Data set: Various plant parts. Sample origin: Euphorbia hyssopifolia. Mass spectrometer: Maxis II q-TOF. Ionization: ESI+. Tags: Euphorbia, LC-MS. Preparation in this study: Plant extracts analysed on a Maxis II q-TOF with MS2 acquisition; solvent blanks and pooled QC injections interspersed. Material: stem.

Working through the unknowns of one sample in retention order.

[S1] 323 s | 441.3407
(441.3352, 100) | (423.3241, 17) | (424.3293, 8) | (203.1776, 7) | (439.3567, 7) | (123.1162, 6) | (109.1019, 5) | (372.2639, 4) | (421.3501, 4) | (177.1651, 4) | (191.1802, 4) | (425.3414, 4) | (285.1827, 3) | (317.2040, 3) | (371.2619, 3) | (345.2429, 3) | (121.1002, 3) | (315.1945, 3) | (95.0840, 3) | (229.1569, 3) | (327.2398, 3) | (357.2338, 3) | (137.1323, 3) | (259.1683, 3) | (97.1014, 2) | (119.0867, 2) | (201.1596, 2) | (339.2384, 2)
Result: Ion formula probably C29H45O3+. A better scan would help confirm this.
Annotated peaks: 441.3352 precursor | 423.3241 C29H43O2+ | 371.2619 C24H35O3+ | 345.2429 C22H33O3+ | 315.1945 C20H27O3+ | 285.1827 C19H25O2+ | 259.1683 C17H23O2+ | 229.1569 C16H21O+ | 203.1776 C15H23+ | 191.1802 C14H23+ | 177.1651 C13H21+ | 137.1323 C10H17+ | 119.0867 C9H11+ | 109.1019 C8H13+ | 97.1014 C7H13+ | 95.0840 C7H11+

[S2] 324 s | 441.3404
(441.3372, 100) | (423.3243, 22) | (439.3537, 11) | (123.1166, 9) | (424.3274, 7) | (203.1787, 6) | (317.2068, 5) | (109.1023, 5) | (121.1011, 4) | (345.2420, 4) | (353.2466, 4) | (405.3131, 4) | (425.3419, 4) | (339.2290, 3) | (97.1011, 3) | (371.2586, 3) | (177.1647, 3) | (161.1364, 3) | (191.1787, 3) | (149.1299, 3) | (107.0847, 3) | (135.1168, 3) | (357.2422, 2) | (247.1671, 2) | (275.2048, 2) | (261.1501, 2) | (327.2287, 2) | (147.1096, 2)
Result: Ion formula probably C29H45O3+. A better scan would help confirm this.
Annotated peaks: 441.3372 precursor | 423.3243 C29H43O2+ | 405.3131 C29H41O+ | 371.2586 C24H35O3+ | 357.2422 C23H33O3+ | 353.2466 C24H33O2+ | 345.2420 C22H33O3+ | 339.2290 C23H31O2+ | 327.2287 C22H31O2+ | 261.1501 C16H21O3+ | 247.1671 C16H23O2+ | 203.1787 C15H23+ | 191.1787 C14H23+ | 177.1647 C13H21+ | 135.1168 C10H15+ | 109.1023 C8H13+ | 107.0847 C8H11+ | 97.1011 C7H13+

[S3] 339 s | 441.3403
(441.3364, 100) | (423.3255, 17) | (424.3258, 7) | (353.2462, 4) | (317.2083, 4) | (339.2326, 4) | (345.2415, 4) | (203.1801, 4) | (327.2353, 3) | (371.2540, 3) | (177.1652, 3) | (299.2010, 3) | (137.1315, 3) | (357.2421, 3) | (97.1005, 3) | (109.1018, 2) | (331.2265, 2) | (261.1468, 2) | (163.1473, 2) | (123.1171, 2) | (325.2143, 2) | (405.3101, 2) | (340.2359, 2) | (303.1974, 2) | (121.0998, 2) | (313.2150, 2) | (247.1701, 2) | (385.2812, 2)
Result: Ion formula probably C29H45O3+. A better scan would help confirm this.
Annotated peaks: 441.3364 precursor | 423.3255 C29H43O2+ | 371.2540 C24H35O3+ | 357.2421 C23H33O3+ | 353.2462 C24H33O2+ | 345.2415 C22H33O3+ | 339.2326 C23H31O2+ | 331.2265 C21H31O3+ | 327.2353 C22H31O2+ | 325.2143 C22H29O2+ | 317.2083 C20H29O3+ | 313.2150 C21H29O2+ | 303.1974 C19H27O3+ | 299.2010 C20H27O2+ | 261.1468 C16H21O3+ | 247.1701 C16H23O2+ | 203.1801 C15H23+ | 177.1652 C13H21+ | 163.1473 C12H19+ | 137.1315 C10H17+ | 109.1018 C8H13+ | 97.1005 C7H13+

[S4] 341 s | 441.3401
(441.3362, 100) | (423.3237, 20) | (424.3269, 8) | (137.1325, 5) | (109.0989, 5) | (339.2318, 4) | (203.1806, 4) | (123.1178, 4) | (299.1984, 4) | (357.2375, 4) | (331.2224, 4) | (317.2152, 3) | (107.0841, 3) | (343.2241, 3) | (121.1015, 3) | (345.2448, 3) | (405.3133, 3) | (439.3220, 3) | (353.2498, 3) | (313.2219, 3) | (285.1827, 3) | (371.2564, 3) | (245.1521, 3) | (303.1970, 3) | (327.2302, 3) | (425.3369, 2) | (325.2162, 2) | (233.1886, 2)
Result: Ion formula probably C29H45O3+. A better scan would help confirm this.
Annotated peaks: 441.3362 precursor | 423.3237 C29H43O2+ | 405.3133 C29H41O+ | 371.2564 C24H35O3+ | 353.2498 C24H33O2+ | 345.2448 C22H33O3+ | 343.2241 C22H31O3+ | 339.2318 C23H31O2+ | 327.2302 C22H31O2+ | 325.2162 C22H29O2+ | 303.1970 C19H27O3+ | 299.1984 C20H27O2+ | 285.1827 C19H25O2+ | 245.1521 C16H21O2+ | 233.1886 C16H25O+ | 203.1806 C15H23+ | 137.1325 C10H17+ | 107.0841 C8H11+

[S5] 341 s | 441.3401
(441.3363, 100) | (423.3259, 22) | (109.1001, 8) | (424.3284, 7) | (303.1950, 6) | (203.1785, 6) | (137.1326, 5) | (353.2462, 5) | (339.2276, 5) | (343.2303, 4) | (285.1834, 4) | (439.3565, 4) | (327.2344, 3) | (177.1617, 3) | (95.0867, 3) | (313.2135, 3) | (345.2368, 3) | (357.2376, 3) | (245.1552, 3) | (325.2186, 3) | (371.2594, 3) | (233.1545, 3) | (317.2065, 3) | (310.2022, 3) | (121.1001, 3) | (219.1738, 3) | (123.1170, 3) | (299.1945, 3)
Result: C29H45O3+; most likely C29H44O3 as [M+H]+. No structure assigned.
Annotated peaks: 441.3363 precursor | 423.3259 C29H43O2+ | 371.2594 C24H35O3+ | 353.2462 C24H33O2+ | 343.2303 C22H31O3+ | 327.2344 C22H31O2+ | 325.2186 C22H29O2+ | 313.2135 C21H29O2+ | 303.1950 C19H27O3+ | 285.1834 C19H25O2+ | 245.1552 C16H21O2+ | 233.1545 C15H21O2+ | 219.1738 C15H23O+ | 203.1785 C15H23+ | 137.1326 C10H17+ | 109.1001 C8H13+ | 95.0867 C7H11+

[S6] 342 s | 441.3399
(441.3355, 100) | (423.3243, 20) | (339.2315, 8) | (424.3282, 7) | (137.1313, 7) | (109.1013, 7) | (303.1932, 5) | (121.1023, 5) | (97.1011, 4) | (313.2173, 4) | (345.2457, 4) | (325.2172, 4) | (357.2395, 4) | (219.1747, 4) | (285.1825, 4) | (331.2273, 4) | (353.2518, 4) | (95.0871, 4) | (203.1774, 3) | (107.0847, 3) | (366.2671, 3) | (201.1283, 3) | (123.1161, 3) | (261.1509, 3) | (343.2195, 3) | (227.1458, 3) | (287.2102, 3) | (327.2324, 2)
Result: Ion formula C29H45O3+; adduct and structure open. A better scan would help confirm this.
Annotated peaks: 423.3243 C29H43O2+ | 357.2395 C23H33O3+ | 353.2518 C24H33O2+ | 345.2457 C22H33O3+ | 339.2315 C23H31O2+ | 331.2273 C21H31O3+ | 327.2324 C22H31O2+ | 325.2172 C22H29O2+ | 313.2173 C21H29O2+ | 303.1932 C19H27O3+ | 285.1825 C19H25O2+ | 261.1509 C16H21O3+ | 227.1458 C16H19O+ | 219.1747 C15H23O+ | 203.1774 C15H23+ | 201.1283 C14H17O+ | 137.1313 C10H17+ | 109.1013 C8H13+ | 107.0847 C8H11+ | 97.1011 C7H13+ | 95.0871 C7H11+

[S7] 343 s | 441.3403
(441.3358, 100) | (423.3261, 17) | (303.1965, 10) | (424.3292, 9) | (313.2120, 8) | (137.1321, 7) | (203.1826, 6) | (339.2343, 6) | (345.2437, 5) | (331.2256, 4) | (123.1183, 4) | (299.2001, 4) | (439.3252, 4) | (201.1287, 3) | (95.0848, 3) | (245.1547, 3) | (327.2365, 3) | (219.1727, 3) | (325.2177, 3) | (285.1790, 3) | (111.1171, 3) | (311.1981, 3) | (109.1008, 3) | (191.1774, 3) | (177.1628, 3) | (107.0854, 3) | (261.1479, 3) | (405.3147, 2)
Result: Ion formula C29H45O3+; adduct and structure open. A better scan would help confirm this.
Annotated peaks: 441.3358 precursor | 423.3261 C29H43O2+ | 405.3147 C29H41O+ | 345.2437 C22H33O3+ | 339.2343 C23H31O2+ | 331.2256 C21H31O3+ | 325.2177 C22H29O2+ | 311.1981 C21H27O2+ | 303.1965 C19H27O3+ | 299.2001 C20H27O2+ | 261.1479 C16H21O3+ | 245.1547 C16H21O2+ | 219.1727 C15H23O+ | 201.1287 C14H17O+ | 191.1774 C14H23+ | 177.1628 C13H21+ | 137.1321 C10H17+ | 111.1171 C8H15+ | 109.1008 C8H13+ | 107.0854 C8H11+ | 95.0848 C7H11+

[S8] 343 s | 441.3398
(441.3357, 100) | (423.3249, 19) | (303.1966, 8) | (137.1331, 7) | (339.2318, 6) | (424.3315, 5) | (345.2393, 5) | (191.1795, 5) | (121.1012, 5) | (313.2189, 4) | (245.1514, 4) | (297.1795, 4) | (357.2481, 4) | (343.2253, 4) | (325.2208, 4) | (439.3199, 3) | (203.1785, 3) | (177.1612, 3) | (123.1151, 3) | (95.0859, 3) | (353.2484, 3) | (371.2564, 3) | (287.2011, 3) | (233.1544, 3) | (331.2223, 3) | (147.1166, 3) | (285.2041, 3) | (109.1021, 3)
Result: C29H45O3+; most likely C29H44O3 as [M+H]+. No structure assigned.
Annotated peaks: 441.3357 precursor | 423.3249 C29H43O2+ | 371.2564 C24H35O3+ | 353.2484 C24H33O2+ | 345.2393 C22H33O3+ | 343.2253 C22H31O3+ | 339.2318 C23H31O2+ | 313.2189 C21H29O2+ | 303.1966 C19H27O3+ | 287.2011 C19H27O2+ | 245.1514 C16H21O2+ | 233.1544 C15H21O2+ | 203.1785 C15H23+ | 191.1795 C14H23+ | 137.1331 C10H17+ | 109.1021 C8H13+ | 95.0859 C7H11+
